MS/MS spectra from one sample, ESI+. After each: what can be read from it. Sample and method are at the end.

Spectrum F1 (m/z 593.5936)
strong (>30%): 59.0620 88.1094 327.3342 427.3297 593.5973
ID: Tentative composition C38H77N2O2+. This scan alone may not settle the call. Observed at 8.3 min.

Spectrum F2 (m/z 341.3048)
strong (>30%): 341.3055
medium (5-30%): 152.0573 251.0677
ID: Tentative composition C21H41O3+. May be an in-source fragment. Observed at 8.4 min.

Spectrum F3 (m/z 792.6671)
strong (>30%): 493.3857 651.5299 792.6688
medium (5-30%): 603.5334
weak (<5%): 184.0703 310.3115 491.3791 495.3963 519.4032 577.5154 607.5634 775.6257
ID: Tentative composition C48H90NO7+. Observed at 8.4 min.
Fragment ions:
  493.3857 = C30H53O5+
  519.4032 = C32H55O5+
  603.5334 = C39H71O4+
  792.6688 = C48H90NO7+ precursor

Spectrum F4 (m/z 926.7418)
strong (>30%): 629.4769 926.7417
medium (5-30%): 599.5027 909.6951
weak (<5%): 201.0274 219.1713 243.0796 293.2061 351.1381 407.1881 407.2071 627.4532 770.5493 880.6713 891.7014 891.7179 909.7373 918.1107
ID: Tentative composition C57H100NO8+. Observed at 8.4 min.
Fragment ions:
  599.5027 = C39H67O4+
  629.4769 = C39H65O6+
  891.7014 = C57H95O7+ (loss of H2O + NH3)
  926.7417 = C57H100NO8+ precursor

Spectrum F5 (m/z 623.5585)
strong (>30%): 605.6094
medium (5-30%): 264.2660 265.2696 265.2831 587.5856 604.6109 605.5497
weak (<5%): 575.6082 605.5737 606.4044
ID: Tentative composition C39H75O5+. Much of the strong signal is not assigned to this ion. Observed at 8.4 min.

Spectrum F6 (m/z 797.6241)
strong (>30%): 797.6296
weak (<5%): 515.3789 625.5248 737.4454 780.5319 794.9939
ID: Tentative composition C48H86NaO7+. Another ion of the same compound would help confirm this. Observed at 8.5 min.

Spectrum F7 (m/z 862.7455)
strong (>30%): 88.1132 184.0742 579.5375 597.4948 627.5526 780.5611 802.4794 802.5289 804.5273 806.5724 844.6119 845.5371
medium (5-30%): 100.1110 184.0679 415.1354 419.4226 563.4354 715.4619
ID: By mass alone: 100.1110 C6H14N+, 88.1132 C5H14N+. Observed at 8.6 min.

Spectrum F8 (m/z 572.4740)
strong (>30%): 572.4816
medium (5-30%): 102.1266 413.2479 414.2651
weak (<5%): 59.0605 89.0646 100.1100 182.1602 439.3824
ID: By mass alone: 102.1266 C6H16N+, 59.0605 C2H7N2+. Observed at 8.6 min.

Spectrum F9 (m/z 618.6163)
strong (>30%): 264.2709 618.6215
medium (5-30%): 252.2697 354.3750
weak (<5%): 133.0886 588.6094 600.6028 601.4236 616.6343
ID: Composition C41H80NO2+; not identified further. This scan alone may not settle the call. Observed at 8.7 min.

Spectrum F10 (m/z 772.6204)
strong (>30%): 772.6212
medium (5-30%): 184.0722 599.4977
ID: Tentative composition C44H87NO7P+. This scan alone may not settle the call. Observed at 8.9 min.

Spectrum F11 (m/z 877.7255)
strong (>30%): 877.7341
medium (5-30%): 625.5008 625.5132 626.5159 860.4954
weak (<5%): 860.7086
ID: Tentative composition C57H97O6+. Observed at 8.9 min.

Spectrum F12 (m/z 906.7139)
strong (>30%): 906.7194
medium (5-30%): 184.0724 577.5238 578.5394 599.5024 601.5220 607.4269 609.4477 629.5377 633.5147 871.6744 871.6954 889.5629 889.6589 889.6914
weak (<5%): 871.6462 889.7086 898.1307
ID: Neutral losses: NH3 to 889.6914, H2O + NH3 to 871.6744. Observed at 9.0 min.

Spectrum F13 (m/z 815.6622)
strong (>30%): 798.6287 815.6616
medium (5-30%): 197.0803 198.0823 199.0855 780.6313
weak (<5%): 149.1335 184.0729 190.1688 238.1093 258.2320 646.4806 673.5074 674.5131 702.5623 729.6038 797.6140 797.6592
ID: Neutral losses: H2O + NH3 to 780.6313. By mass alone: 149.1335 C11H17+. Observed at 9.5 min.

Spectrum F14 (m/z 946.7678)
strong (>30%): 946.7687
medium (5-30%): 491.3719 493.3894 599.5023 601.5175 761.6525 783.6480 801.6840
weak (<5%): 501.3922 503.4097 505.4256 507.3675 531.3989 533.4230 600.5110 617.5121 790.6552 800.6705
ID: Tentative composition C57H104NO9+. The call may need more than this one scan. Confidence 0.61. Observed at 9.6 min.
Fragment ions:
  491.3719 = C30H51O5+
  493.3894 = C30H53O5+
  501.3922 = C32H53O4+
  503.4097 = C32H55O4+
  505.4256 = C32H57O4+
  507.3675 = C30H51O6+
  533.4230 = C33H57O5+
  599.5023 = C39H67O4+
  601.5175 = C39H69O4+
  617.5121 = C39H69O5+
  761.6525 = C44H89O9+
  783.6480 = C50H87O6+
  790.6552 = C48H88NO7+
  801.6840 = C47H93O9+
  946.7687 = C57H104NO9+ precursor

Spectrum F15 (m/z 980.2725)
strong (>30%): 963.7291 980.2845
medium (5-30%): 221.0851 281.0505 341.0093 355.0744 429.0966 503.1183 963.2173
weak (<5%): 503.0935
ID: Likely siloxane background ion. This scan alone may not settle the call. Confidence 0.93. Observed at 9.7 min.

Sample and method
Source: Rattus norvegicus
Strain: low capacity runner (LCR)
Method: positive mode
Material: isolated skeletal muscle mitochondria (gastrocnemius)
Treatment: 10 minutes exercise
Title: Metabolomics Workbench ST000671 - GNPS - LCR/HCR rat mitochondrial study
MassIVE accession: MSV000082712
